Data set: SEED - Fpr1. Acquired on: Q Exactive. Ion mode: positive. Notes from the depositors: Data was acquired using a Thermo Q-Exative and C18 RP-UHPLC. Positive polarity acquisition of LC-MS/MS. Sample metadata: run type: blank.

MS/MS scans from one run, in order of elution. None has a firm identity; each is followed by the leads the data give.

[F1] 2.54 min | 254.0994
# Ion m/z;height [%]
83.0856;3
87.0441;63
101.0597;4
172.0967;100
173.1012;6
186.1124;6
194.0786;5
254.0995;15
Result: Tentatively 2-[acetyl(2-acetyloxyethyl)amino]ethyl acetate, CC(=O)OCCN(CCOC(C)=O)C(C)=O (C10H17NO5, [M+Na]+). Likely class: Carboxylic acids and derivatives. Estimated probability 0.65.
Peaks: m/z 87.0441 C4H7O2+; m/z 101.0597 C5H9O2+; m/z 172.0967 C8H14NO3+ (loss of C2H3NaO2); m/z 186.1124 C9H16NO3+ (loss of CHNaO2); m/z 194.0786 C8H13NNaO3+ (loss of C2H4O2); m/z 254.0995 precursor
Structure candidates for C10H17NO5 [M+Na]+, most likely first: 65% 2-[acetyl(2-acetyloxyethyl)amino]ethyl acetate, CC(=O)OCCN(CCOC(C)=O)C(C)=O; 35% other

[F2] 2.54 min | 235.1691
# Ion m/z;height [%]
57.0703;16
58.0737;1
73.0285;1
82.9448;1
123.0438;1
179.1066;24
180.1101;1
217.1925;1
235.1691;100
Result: [M+H]+ of C15H22O2, probably 3,5-Ditert-butyl-4-hydroxybenzaldehyde, CC(C)(C)c1cc(C=O)cc(C(C)(C)C)c1O. Estimated probability 0.88.
Peaks: m/z 57.0703 C4H9+ (piece *C(C)(C)C); m/z 73.0285 C3H5O2+; m/z 179.1066 C11H15O2+ (piece *c1cc(C=O)cc(C(C)(C)C)c1O); m/z 235.1691 precursor
Structure candidates for C15H22O2 [M+H]+, most likely first: 88% 3,5-Ditert-butyl-4-hydroxybenzaldehyde, CC(C)(C)c1cc(C=O)cc(C(C)(C)C)c1O; 6% 3,5-Di-tert-butylsalicylaldehyde, CC(C)(C)c1cc(C=O)c(O)c(C(C)(C)C)c1; 6% other

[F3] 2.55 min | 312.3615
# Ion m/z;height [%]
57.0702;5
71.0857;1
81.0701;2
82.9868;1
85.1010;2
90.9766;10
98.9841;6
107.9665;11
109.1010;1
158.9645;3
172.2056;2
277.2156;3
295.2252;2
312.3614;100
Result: No annotation.

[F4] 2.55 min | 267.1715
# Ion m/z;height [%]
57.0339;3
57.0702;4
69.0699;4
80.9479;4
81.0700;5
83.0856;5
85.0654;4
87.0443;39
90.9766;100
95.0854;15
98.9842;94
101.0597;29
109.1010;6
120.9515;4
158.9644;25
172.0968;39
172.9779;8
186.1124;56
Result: C12H28O4P+; most likely C12H27O4P as [M+H]+. No structure assigned. Much of the strong signal is not assigned to this ion.

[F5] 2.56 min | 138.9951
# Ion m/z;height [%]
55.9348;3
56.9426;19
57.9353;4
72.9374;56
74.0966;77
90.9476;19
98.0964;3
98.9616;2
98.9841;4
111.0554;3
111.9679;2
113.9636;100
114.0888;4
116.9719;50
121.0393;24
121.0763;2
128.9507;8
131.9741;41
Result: Likely inorganic or metal-containing ion. Estimated probability 0.80.

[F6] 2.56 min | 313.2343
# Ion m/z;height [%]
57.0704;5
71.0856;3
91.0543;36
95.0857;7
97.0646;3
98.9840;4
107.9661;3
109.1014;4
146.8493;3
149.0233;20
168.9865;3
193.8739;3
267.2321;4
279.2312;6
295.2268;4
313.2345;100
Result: Ranked ion formulas (unconfirmed): C16H34NaO4+ (63% of fragment height).

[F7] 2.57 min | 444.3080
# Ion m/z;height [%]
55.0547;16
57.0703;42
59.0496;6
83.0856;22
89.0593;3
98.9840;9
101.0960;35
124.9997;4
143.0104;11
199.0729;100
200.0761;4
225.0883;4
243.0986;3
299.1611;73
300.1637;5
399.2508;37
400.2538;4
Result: C20H47NO7P+; most likely C20H43O7P as [M+NH4]+. No structure assigned. Likely class: Organic phosphoric acids and derivatives. Estimated probability 0.88.
Peaks: m/z 55.0547 C4H7+; m/z 57.0703 C4H9+; m/z 59.0496 C3H7O+; m/z 83.0856 C6H11+; m/z 98.9840 H4O4P+; m/z 101.0960 C6H13O+; m/z 143.0104 C2H8O5P+; m/z 199.0729 C6H16O5P+; m/z 299.1611 C12H28O6P+; m/z 399.2508 C18H40O7P+ (loss of C2H7N)

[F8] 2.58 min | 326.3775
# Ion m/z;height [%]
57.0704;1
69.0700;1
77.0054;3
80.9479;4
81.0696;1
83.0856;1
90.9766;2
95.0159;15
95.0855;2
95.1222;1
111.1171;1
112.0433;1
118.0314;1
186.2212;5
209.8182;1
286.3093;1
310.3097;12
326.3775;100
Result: Tentative composition C22H48N+. This spectrum alone may not be enough to confirm it.

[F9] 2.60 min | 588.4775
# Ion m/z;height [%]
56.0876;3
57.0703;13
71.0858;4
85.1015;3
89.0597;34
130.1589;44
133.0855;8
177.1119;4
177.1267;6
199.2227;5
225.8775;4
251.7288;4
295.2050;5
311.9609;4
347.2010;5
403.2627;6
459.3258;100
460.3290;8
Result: Ranked ion formulas (unconfirmed): C40H62NO2+ (67% of fragment height). Under C40H62NO2+: assigned ions: 459.3258 C32H43O2+, 403.2627 C28H35O2+, 347.2010 C24H27O2+, 295.2050 C21H27O+, 177.1267 C12H17O+, 130.1589 C8H20N+, 71.0858 C5H11+, 57.0703 C4H9+.

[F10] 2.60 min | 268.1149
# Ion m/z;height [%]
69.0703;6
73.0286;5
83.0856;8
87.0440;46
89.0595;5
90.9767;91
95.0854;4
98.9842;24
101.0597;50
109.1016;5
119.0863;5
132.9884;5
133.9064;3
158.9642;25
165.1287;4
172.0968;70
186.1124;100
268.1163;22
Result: Not annotated.

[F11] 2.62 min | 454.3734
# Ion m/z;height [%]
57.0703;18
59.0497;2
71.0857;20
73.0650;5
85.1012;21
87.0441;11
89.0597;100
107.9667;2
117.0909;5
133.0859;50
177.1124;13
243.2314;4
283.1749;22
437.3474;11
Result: Tentatively CCCCCCCCCCCOCCOCCOCCOCCOCCOCCO or a related isomer (C23H48O7, [M+NH4]+). Likely class: Organooxygen compounds. Estimated probability 0.52.
Peaks: m/z 57.0703 C4H9+; m/z 71.0857 C5H11+; m/z 73.0650 C4H9O+; m/z 85.1012 C6H13+; m/z 87.0441 C4H7O2+; m/z 89.0597 C4H9O2+; m/z 117.0909 C6H13O2+; m/z 133.0859 C6H13O3+; m/z 177.1124 C8H17O4+; m/z 243.2314 C15H31O2+; m/z 283.1749 C12H27O7+; m/z 437.3474 C23H49O7+ (loss of NH3)
Structure candidates for C23H48O7 [M+NH4]+, most likely first: 38% CCCCCCCCCCCOCCOCCOCCOCCOCCOCCO; 62% other

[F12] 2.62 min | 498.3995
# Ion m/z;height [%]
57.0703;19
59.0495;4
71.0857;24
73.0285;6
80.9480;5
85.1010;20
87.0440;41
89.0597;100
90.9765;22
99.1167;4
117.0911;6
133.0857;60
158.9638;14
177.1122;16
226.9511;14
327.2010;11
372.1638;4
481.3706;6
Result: Tentatively CCCCCCCCCCCOCCOCCOCCOCCOCCOCCOCCO or a related isomer (C25H52O8, [M+NH4]+). Likely class: Organooxygen compounds. Estimated probability 0.68.
Peaks: m/z 57.0703 C4H9+; m/z 59.0495 C3H7O+; m/z 71.0857 C5H11+; m/z 73.0285 C3H5O2+; m/z 85.1010 C6H13+; m/z 87.0440 C4H7O2+; m/z 89.0597 C4H9O2+; m/z 99.1167 C7H15+; m/z 117.0911 C6H13O2+; m/z 133.0857 C6H13O3+; m/z 177.1122 C8H17O4+; m/z 327.2010 C14H31O8+
Structure candidates for C25H52O8 [M+NH4]+, most likely first: 68% CCCCCCCCCCCOCCOCCOCCOCCOCCOCCOCCO; 32% other

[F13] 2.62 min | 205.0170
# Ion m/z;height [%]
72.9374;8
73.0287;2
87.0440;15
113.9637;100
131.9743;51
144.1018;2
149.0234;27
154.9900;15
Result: Likely inorganic or metal-containing ion. Estimated probability 0.80.

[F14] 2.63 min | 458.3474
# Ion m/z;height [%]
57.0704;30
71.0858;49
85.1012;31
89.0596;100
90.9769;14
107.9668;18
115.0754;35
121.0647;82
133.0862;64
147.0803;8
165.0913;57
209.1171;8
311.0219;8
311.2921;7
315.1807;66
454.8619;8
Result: Tentatively CCCCCCCCCc1ccc(OCCOCCOCCOCCOCCO)cc1 or a related isomer (C25H44O6, [M+NH4]+). Estimated probability 0.51.
Peaks: m/z 57.0704 C4H9+; m/z 71.0858 C5H11+; m/z 85.1012 C6H13+; m/z 115.0754 C6H11O2+; m/z 121.0647 C8H9O+; m/z 147.0803 C10H11O+; m/z 165.0913 C10H13O2+; m/z 209.1171 C12H17O3+; m/z 315.1807 C16H27O6+
Structure candidates for C25H44O6 [M+NH4]+, most likely first: 17% CCCCCCCCCc1ccc(OCCOCCOCCOCCOCCO)cc1; 13% CCCCCCC(C)(C)c1ccc(OCCOCCOCCOCCOCCO)cc1; 70% other

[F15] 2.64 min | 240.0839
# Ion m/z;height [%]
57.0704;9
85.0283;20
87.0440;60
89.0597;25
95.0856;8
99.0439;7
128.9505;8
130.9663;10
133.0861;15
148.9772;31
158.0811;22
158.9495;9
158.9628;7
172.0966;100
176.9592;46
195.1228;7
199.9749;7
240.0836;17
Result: Tentative composition C9H15NNaO5+. This ion alone may not settle the call. Estimated probability 0.86.
Peaks: m/z 57.0704 C4H9+; m/z 85.0283 C4H5O2+; m/z 87.0440 C4H7O2+; m/z 89.0597 C4H9O2+; m/z 95.0856 C7H11+; m/z 99.0439 C5H7O2+; m/z 133.0861 C6H13O3+; m/z 158.0811 C7H12NO3+ (loss of C2H3NaO2); m/z 172.0966 C8H14NO3+ (loss of CHNaO2); m/z 240.0836 precursor

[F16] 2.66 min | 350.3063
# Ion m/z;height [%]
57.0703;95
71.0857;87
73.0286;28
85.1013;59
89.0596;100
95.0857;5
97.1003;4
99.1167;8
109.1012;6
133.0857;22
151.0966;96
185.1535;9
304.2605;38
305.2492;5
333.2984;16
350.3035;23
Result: Unassigned.

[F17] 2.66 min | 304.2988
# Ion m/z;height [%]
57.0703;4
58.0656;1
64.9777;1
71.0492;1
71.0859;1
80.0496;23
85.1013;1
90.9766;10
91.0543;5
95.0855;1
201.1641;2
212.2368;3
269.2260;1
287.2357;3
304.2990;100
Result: Tentatively Benzododecinium, CCCCCCCCCCCC[N+](C)(C)Cc1ccccc1 or a related isomer (C21H38N, [M]+). Estimated probability 0.50.
Peaks: m/z 57.0703 C4H9+; m/z 71.0859 C5H11+; m/z 80.0496 C5H6N+; m/z 91.0543 C7H7+; m/z 212.2368 C14H30N+ (loss of C7H8); m/z 304.2990 precursor
Structure candidates for C21H38N [M]+, most likely first: 50% Benzododecinium, CCCCCCCCCCCC[N+](C)(C)Cc1ccccc1; 10% Cetylpyridinium, CCCCCCCCCCCCCCCC[n+]1ccccc1; 40% other

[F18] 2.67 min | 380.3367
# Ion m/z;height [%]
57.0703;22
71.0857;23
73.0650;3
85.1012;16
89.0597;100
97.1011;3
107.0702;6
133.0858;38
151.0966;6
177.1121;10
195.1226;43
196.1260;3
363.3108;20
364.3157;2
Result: Likely 3,6,9,12-Tetraoxatetracosan-1-ol, CCCCCCCCCCCCOCCOCCOCCOCCO or a close isomer (C20H42O5, [M+NH4]+). Likely class: Organooxygen compounds. Estimated probability 0.80.
Peaks: m/z 57.0703 C4H9+; m/z 71.0857 C5H11+; m/z 85.1012 C6H13+; m/z 107.0702 C4H11O3+; m/z 151.0966 C6H15O4+; m/z 195.1226 C8H19O5+; m/z 363.3108 C20H43O5+ (loss of NH3)
Structure candidates for C20H42O5 [M+NH4]+, most likely first: 80% 3,6,9,12-Tetraoxatetracosan-1-ol, CCCCCCCCCCCCOCCOCCOCCOCCO; 5% 2-[2-[2-[2-(5-methylundecoxy)ethoxy]ethoxy]ethoxy]ethanol, CCCCCCC(C)CCCCOCCOCCOCCOCCO; 15% other

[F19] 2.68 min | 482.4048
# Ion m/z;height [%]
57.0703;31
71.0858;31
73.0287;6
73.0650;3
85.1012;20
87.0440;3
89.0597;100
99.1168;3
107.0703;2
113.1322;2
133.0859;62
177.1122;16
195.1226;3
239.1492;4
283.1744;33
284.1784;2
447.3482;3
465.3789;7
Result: C25H56NO7+; most likely C25H52O7 as [M+NH4]+. No structure assigned. Likely class: Organooxygen compounds. Estimated probability 0.88.
Peaks: m/z 57.0703 C4H9+; m/z 71.0858 C5H11+; m/z 73.0287 C3H5O2+; m/z 85.1012 C6H13+; m/z 283.1744 C12H27O7+; m/z 465.3789 C25H53O7+ (loss of NH3)
Structure candidates for C25H52O7 [M+NH4]+, most likely first: 28% CCCCCCCCCCCCCOCCOCCOCCOCCOCCOCCO; 6% CCCCCCCCCCCC(C)OCCOCCOCCOCCOCCOCCO (in silico); 66% other

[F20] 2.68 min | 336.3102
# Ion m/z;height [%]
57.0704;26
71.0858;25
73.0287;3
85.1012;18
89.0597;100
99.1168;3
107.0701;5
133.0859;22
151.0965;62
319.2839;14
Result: Likely Triethylene Glycol Monododecyl Ether, CCCCCCCCCCCCOCCOCCOCCO or a close isomer (C18H38O4, [M+NH4]+). Likely class: Organooxygen compounds. Estimated probability 0.79.
Peaks: m/z 57.0704 C4H9+; m/z 71.0858 C5H11+; m/z 85.1012 C6H13+; m/z 107.0701 C4H11O3+; m/z 151.0965 C6H15O4+; m/z 319.2839 C18H39O4+ (loss of NH3)
Structure candidates for C18H38O4 [M+NH4]+, most likely first: 79% Triethylene Glycol Monododecyl Ether, CCCCCCCCCCCCOCCOCCOCCO; 3% 2-[2-[2-(10-methylundecoxy)ethoxy]ethoxy]ethanol, CC(C)CCCCCCCCCOCCOCCOCCO; 18% other

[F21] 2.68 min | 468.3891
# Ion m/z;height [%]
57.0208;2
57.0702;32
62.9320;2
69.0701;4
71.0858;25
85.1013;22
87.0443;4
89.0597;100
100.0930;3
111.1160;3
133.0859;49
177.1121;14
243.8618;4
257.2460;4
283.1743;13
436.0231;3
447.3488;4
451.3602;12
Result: Tentatively Hexaethylene glycol monododecyl ether, CCCCCCCCCCCCOCCOCCOCCOCCOCCOCCO or a related isomer (C24H50O7, [M+NH4]+). Estimated probability 0.56.
Peaks: m/z 57.0702 C4H9+; m/z 71.0858 C5H11+; m/z 85.1013 C6H13+; m/z 283.1743 C12H27O7+
Structure candidates for C24H50O7 [M+NH4]+, most likely first: 56% Hexaethylene glycol monododecyl ether, CCCCCCCCCCCCOCCOCCOCCOCCOCCOCCO; 44% other

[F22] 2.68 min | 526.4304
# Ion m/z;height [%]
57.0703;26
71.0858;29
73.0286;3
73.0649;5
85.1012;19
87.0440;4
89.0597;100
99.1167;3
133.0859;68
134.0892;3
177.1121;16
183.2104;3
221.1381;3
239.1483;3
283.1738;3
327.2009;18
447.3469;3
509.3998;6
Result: Tentatively CCCCCCCCCCCCCOCCOCCOCCOCCOCCOCCOCCO or a related isomer (C27H56O8, [M+NH4]+). Likely class: Organooxygen compounds. Estimated probability 0.70.
Peaks: m/z 57.0703 C4H9+; m/z 71.0858 C5H11+; m/z 73.0649 C4H9O+; m/z 85.1012 C6H13+; m/z 327.2009 C14H31O8+
Structure candidates for C27H56O8 [M+NH4]+, most likely first: 70% CCCCCCCCCCCCCOCCOCCOCCOCCOCCOCCOCCO; 4% CC(C)CCCCCCCCCCOCCOCCOCCOCCOCCOCCOCCO; 26% other

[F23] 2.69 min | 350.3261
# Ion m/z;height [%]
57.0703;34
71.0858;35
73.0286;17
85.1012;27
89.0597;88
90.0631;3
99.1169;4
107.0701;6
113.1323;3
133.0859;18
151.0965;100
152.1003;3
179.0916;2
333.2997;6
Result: Tentatively 2-[2-(2-tridecoxyethoxy)ethoxy]ethanol, CCCCCCCCCCCCCOCCOCCOCCO or a related isomer (C19H40O4, [M+NH4]+). Likely class: Organooxygen compounds. Estimated probability 0.59.
Peaks: m/z 57.0703 C4H9+; m/z 71.0858 C5H11+; m/z 73.0286 C3H5O2+; m/z 85.1012 C6H13+; m/z 107.0701 C4H11O3+; m/z 151.0965 C6H15O4+; m/z 333.2997 C19H41O4+ (loss of NH3)
Structure candidates for C19H40O4 [M+NH4]+, most likely first: 59% 2-[2-(2-tridecoxyethoxy)ethoxy]ethanol, CCCCCCCCCCCCCOCCOCCOCCO; 7% 2-[2-[2-(11-methyldodecoxy)ethoxy]ethoxy]ethanol, CC(C)CCCCCCCCCCOCCOCCOCCO; 34% other

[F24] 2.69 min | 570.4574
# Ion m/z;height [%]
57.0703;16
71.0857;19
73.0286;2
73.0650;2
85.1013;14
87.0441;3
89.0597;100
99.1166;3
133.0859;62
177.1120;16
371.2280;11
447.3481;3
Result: Tentatively CCCCCCCCCCCCCOCCOCCOCCOCCOCCOCCOCCOCCO or a related isomer (C29H60O9, [M+NH4]+). Likely class: Organooxygen compounds. Estimated probability 0.55.
Peaks: m/z 57.0703 C4H9+; m/z 71.0857 C5H11+; m/z 85.1013 C6H13+; m/z 89.0597 C4H9O2+; m/z 133.0859 C6H13O3+; m/z 177.1120 C8H17O4+; m/z 371.2280 C16H35O9+
Structure candidates for C29H60O9 [M+NH4]+, most likely first: 55% CCCCCCCCCCCCCOCCOCCOCCOCCOCCOCCOCCOCCO; 5% CC(C)CCCCCCCCCCOCCOCCOCCOCCOCCOCCOCCOCCO; 4% CCCCCCCCCCCC(C)OCCOCCOCCOCCOCCOCCOCCOCCO; 36% other

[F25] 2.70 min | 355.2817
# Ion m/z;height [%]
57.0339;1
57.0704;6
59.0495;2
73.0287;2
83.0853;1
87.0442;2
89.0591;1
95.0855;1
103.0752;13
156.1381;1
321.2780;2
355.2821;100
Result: Tentatively 2-[2-(2-tridecoxyethoxy)ethoxy]ethanol, CCCCCCCCCCCCCOCCOCCOCCO or a related isomer (C19H40O4, [M+Na]+). Likely class: Organooxygen compounds. This ion alone may not settle the call. Estimated probability 0.59.
Peaks: m/z 57.0339 C3H5O+; m/z 57.0704 C4H9+; m/z 59.0495 C3H7O+; m/z 73.0287 C3H5O2+; m/z 83.0853 C6H11+; m/z 87.0442 C4H7O2+; m/z 95.0855 C7H11+; m/z 103.0752 C5H11O2+; m/z 355.2821 precursor
